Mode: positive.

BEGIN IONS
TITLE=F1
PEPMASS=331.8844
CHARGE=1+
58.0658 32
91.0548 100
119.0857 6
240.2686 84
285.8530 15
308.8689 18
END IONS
Likely inorganic or metal-containing ion. Estimated probability 0.80. It comes off at 12.4 min.

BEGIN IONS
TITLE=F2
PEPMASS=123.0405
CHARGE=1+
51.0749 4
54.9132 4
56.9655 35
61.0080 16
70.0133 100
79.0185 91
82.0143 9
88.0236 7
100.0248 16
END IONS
Probably not a sample metabolite as such: magnesium adduct ion, MgC4H7N2O+. Estimated probability 0.75. It comes off at 12.3 min.

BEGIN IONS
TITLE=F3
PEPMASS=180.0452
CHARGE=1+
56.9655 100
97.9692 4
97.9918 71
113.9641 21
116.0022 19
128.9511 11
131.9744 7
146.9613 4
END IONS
Probably not a sample metabolite as such: calcium adduct ion, CaC6H10N3O+. Estimated probability 0.94. It comes off at 12.3 min.

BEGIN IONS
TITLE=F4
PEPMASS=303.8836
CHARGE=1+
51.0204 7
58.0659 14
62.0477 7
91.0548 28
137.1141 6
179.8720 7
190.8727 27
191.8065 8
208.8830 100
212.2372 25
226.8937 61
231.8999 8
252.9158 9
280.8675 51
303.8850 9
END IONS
Low-mass fragments fit 91.0548 C7H7+, 58.0659 C3H8N+. Often a marker: 91.0548 (benzyl or tropylium); isomers are possible. It comes off at 12.3 min.

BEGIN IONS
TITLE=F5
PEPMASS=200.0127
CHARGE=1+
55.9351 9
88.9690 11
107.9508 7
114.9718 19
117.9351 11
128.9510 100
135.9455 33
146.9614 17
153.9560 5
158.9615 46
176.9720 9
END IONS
Likely inorganic or metal-containing ion. Estimated probability 0.80. It comes off at 12.3 min.

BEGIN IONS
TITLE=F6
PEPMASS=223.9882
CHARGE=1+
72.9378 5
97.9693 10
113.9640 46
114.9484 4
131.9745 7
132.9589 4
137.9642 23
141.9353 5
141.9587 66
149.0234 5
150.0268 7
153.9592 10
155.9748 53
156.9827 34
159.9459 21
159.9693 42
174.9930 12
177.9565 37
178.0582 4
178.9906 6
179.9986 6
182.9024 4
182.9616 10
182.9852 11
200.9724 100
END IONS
Likely inorganic or metal-containing ion. Estimated probability 0.80. It comes off at 12.3 min.

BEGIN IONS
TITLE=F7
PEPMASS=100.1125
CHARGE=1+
55.0549 43 C4H7+ loss of C2H7N
57.0453 10
58.0657 5 C3H8N+ loss of C3H6
72.0814 6 C4H10N+ loss of C2H4
82.0657 5
83.0246 26
83.0862 100 C6H11+ loss of NH3
100.1125 60 C6H14N+ (precursor)
END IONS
Ion formula probably C6H14N+. Class: Organonitrogen compounds. Estimated probability 0.88. It comes off at 12.3 min.

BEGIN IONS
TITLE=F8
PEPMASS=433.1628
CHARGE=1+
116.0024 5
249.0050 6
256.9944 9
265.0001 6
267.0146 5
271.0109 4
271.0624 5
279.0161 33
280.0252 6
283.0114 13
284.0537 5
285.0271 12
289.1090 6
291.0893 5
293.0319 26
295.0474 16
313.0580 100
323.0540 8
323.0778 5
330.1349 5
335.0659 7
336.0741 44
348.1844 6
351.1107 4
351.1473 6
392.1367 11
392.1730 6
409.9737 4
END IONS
Probably not a sample metabolite as such: iron adduct ion, FeC17H33N2O7+. Estimated probability 0.57. It comes off at 12.4 min.

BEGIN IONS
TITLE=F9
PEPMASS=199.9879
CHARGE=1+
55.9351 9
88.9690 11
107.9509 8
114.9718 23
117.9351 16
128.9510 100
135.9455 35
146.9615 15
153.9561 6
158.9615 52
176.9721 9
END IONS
Likely inorganic or metal-containing ion. Estimated probability 0.80. It comes off at 12.4 min.

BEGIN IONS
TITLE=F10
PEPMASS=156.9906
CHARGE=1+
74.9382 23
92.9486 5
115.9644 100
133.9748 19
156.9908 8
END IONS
Likely inorganic or metal-containing ion. Estimated probability 0.80. It comes off at 12.3 min.

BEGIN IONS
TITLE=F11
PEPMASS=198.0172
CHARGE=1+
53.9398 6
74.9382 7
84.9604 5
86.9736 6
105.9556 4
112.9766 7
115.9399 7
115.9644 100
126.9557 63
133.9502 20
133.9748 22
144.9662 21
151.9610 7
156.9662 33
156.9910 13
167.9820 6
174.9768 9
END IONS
Likely inorganic or metal-containing ion. Estimated probability 0.80. It comes off at 12.4 min.

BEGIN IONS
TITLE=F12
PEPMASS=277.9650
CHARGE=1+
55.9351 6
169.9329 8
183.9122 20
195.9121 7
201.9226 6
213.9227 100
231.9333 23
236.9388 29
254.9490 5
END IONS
Likely inorganic or metal-containing ion. Estimated probability 0.80. It comes off at 12.3 min.

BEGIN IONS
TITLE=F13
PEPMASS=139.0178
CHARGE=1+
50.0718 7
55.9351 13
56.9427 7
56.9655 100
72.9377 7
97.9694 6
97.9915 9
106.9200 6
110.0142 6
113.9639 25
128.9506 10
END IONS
Likely inorganic or metal-containing ion. Estimated probability 0.80. It comes off at 12.4 min.

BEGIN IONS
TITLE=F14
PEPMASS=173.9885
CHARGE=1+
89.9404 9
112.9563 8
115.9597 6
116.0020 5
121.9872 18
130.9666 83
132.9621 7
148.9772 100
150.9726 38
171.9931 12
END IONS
Likely inorganic or metal-containing ion. Estimated probability 0.80. It comes off at 12.3 min.

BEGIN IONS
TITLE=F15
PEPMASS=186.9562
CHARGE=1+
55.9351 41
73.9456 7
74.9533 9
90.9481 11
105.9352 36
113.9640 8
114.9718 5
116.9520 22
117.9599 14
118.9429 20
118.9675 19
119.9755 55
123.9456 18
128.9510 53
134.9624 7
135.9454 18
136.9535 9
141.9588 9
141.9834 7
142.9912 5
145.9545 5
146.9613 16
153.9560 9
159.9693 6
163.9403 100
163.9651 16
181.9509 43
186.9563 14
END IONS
Likely inorganic or metal-containing ion. Estimated probability 0.80. It comes off at 12.4 min.

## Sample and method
Source: Gossypium
Acquired on: Q Exactive
Preparation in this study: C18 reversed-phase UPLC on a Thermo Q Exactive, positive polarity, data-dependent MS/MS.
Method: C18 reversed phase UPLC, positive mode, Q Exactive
Material: cotton leaves
Data set: Massive Cotton pos gutcontent faeces
Repository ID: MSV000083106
